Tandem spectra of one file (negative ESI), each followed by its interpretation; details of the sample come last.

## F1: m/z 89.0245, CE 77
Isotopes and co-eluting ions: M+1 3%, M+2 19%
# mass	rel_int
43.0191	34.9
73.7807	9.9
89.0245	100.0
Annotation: Neutral losses: CH2O2 to 43.0191. The ion is C3H5O3-. A better scan would help confirm this. Retention 16.6 min.

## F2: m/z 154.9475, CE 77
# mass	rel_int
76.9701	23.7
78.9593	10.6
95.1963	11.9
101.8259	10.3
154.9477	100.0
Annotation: The ion is C2H3O4S2-. A better scan would help confirm this. The spectrum may be mixed. Retention 16.6 min.

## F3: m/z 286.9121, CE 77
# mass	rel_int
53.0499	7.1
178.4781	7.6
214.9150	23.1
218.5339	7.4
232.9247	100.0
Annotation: Likely inorganic or metal-containing ion. A better scan would help confirm this. Retention 16.6 min.

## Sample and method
Sample origin: Escherichia coli
Acquired on: Thermo Orbitrap Exploris 240
Treatment: untreated growth control
Strain: clinical isolate
Time: 0 h
Material: bacterial cell pellet
Study: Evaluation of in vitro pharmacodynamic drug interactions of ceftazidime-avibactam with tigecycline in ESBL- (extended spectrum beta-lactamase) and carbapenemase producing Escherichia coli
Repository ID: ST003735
